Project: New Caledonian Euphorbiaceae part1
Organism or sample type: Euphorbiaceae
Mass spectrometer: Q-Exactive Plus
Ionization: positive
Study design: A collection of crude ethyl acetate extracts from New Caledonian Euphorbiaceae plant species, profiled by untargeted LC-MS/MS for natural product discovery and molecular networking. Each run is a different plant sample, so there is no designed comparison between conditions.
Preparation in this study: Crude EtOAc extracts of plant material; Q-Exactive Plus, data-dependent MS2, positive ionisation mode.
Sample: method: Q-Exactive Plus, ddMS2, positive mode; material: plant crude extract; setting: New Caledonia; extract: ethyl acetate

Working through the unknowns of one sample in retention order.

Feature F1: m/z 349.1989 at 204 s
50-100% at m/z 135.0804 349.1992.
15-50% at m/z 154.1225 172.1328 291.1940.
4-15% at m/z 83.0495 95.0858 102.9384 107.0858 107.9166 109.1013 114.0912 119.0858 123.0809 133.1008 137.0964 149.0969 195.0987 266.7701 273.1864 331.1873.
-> By mass alone: 154.1225 C9H16NO+, 149.0969 C10H13O+, 137.0964 C9H13O+, 135.0804 C9H11O+, 123.0809 C8H11O+, 119.0858 C9H11+, 114.0912 C6H12NO+, 109.1013 C8H13+, 107.0858 C8H11+, 95.0858 C7H11+, 83.0495 C5H7O+. No confident formula. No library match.

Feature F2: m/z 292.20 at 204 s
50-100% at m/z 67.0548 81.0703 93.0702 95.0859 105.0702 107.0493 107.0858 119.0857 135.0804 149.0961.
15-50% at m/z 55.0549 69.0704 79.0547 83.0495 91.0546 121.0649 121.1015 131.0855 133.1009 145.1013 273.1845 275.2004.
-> Tentative composition C18H27O3+. What was isolated is the M+1 isotope of that ion.

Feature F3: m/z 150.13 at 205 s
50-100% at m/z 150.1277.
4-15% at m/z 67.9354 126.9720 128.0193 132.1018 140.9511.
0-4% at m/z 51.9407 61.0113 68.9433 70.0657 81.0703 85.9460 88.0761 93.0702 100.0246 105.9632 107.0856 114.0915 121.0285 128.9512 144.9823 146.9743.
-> By mass alone: 93.0702 C7H9+, 81.0703 C6H9+, 70.0657 C4H8N+. Commonly read as 70.0657 (proline immonium), though other structures fit. No confident formula. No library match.

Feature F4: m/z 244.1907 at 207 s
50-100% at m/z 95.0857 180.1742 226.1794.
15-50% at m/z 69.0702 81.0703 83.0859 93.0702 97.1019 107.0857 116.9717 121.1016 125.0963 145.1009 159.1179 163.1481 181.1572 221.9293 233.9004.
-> By mass alone: 125.0963 C8H13O+, 97.1019 C7H13+, 95.0857 C7H11+, 83.0859 C6H11+, 81.0703 C6H9+, 69.0702 C5H9+. No confident formula. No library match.

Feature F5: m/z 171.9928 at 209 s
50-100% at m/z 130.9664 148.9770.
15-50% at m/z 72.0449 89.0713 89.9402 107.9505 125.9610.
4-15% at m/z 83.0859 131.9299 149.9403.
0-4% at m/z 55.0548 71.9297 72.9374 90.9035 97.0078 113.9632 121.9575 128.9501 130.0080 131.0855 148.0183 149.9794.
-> Reads as inorganic or metal-containing ion.

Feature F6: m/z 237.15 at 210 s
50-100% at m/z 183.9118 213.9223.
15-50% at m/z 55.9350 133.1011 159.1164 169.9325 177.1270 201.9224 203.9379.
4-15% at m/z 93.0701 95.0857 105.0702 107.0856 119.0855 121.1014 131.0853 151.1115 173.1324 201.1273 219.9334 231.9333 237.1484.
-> By mass alone: 173.1324 C13H17+, 131.0853 C10H11+, 119.0855 C9H11+, 107.0856 C8H11+, 105.0702 C8H9+, 95.0857 C7H11+, 93.0701 C7H9+. No confident formula. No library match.

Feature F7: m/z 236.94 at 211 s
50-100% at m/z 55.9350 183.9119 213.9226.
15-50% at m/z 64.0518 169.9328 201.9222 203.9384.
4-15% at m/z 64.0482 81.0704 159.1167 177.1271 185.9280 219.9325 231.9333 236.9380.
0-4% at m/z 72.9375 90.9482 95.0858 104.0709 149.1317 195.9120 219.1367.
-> Reads as inorganic or metal-containing ion.

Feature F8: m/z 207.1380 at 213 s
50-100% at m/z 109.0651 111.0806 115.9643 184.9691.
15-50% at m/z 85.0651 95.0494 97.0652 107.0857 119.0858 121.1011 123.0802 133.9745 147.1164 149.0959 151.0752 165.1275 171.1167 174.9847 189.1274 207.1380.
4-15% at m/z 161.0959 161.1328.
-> By mass alone: 165.1275 C11H17O+, 161.1328 C12H17+, 119.0858 C9H11+, 111.0806 C7H11O+, 109.0651 C7H9O+, 107.0857 C8H11+, 97.0652 C6H9O+, 95.0494 C6H7O+, 85.0651 C5H9O+. No confident formula. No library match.

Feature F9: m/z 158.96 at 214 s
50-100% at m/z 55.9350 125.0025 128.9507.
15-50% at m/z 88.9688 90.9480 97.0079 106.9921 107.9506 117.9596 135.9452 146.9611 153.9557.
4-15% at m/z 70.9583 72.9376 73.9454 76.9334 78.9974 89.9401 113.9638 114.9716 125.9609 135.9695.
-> Reads as inorganic or metal-containing ion.

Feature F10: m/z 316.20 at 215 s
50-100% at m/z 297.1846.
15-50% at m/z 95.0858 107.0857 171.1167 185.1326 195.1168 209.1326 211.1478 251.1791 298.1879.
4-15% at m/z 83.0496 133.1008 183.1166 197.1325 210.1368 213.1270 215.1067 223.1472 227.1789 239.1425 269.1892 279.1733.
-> By mass alone: 171.1167 C13H15+, 107.0857 C8H11+, 95.0858 C7H11+, 83.0496 C5H7O+. No confident formula. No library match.

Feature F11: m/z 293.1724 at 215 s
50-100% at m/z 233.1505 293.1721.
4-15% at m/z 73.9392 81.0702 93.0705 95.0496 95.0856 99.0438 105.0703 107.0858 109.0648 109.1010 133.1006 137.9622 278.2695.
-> By mass alone: 109.1010 C8H13+, 109.0648 C7H9O+, 107.0858 C8H11+, 95.0856 C7H11+, 95.0496 C6H7O+, 93.0705 C7H9+, 81.0702 C6H9+. No confident formula. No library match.

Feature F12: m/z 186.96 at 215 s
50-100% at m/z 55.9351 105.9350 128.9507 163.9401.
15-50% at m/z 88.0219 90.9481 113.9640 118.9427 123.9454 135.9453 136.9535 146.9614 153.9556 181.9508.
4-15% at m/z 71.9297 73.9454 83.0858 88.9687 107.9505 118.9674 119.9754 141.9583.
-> Reads as inorganic or metal-containing ion.

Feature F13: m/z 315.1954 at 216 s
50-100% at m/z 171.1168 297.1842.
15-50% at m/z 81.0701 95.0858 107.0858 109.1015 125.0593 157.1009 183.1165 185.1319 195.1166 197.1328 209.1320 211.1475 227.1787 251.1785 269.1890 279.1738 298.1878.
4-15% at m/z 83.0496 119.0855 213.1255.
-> By mass alone: 171.1168 C13H15+, 157.1009 C12H13+, 119.0855 C9H11+, 109.1015 C8H13+, 107.0858 C8H11+, 95.0858 C7H11+, 83.0496 C5H7O+, 81.0701 C6H9+. No confident formula. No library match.

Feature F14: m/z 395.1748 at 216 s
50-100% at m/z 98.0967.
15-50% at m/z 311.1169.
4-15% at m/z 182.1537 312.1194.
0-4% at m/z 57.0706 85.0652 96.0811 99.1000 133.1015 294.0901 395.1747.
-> By mass alone: 98.0967 C6H12N+. No confident formula. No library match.

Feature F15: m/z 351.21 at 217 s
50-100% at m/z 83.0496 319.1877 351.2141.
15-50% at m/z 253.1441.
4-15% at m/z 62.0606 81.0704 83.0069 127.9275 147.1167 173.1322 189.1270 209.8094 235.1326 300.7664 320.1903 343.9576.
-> By mass alone: 173.1322 C13H17+, 83.0496 C5H7O+, 81.0704 C6H9+, 62.0606 C2H8NO+. No confident formula. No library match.

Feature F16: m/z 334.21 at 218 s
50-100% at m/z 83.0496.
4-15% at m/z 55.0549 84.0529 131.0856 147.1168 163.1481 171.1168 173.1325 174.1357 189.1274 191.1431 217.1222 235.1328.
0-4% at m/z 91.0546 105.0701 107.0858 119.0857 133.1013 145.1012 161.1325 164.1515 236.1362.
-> By mass alone: 163.1481 C12H19+, 131.0856 C10H11+, 83.0496 C5H7O+. No confident formula. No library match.

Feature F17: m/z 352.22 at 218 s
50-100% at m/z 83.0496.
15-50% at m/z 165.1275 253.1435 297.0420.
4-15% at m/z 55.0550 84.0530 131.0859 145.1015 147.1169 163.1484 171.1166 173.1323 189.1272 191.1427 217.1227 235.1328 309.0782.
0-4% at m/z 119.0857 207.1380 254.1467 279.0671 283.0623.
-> By mass alone: 165.1275 C11H17O+, 163.1484 C12H19+, 131.0859 C10H11+, 83.0496 C5H7O+. No confident formula. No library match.

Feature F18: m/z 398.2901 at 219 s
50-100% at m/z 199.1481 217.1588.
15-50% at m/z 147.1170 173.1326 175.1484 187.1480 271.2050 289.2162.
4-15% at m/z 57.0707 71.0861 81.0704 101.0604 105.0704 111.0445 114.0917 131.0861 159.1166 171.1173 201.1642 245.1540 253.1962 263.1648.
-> By mass alone: 173.1326 C13H17+, 171.1173 C13H15+, 159.1166 C12H15+, 131.0861 C10H11+, 114.0917 C6H12NO+, 111.0445 C6H7O2+, 105.0704 C8H9+, 101.0604 C5H9O2+, 81.0704 C6H9+, 71.0861 C5H11+. No confident formula. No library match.

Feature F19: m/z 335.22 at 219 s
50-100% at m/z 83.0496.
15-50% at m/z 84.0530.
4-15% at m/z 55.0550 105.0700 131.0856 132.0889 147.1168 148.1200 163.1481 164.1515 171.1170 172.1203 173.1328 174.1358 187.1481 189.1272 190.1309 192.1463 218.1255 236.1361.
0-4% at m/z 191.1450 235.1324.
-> By mass alone: 173.1328 C13H17+, 171.1170 C13H15+, 163.1481 C12H19+, 131.0856 C10H11+, 83.0496 C5H7O+. No confident formula. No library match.

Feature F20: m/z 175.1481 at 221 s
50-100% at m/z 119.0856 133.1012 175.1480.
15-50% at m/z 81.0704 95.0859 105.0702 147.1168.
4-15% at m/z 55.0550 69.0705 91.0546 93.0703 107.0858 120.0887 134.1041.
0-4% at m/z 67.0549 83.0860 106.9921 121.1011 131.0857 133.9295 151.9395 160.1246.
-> By mass alone: 119.0856 C9H11+, 107.0858 C8H11+, 105.0702 C8H9+, 95.0859 C7H11+, 93.0703 C7H9+, 91.0546 C7H7+, 81.0704 C6H9+, 69.0705 C5H9+. No confident formula. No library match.

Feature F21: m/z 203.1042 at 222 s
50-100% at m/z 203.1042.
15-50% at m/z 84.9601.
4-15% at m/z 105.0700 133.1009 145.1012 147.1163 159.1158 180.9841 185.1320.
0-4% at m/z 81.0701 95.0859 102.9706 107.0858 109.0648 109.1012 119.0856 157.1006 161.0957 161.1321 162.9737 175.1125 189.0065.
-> By mass alone: 119.0856 C9H11+, 109.1012 C8H13+, 109.0648 C7H9O+, 107.0858 C8H11+, 105.0700 C8H9+, 95.0859 C7H11+, 81.0701 C6H9+. No confident formula. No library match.

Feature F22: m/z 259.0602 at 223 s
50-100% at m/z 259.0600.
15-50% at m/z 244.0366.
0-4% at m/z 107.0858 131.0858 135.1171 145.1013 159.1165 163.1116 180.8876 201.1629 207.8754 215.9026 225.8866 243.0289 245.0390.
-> No confident formula. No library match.
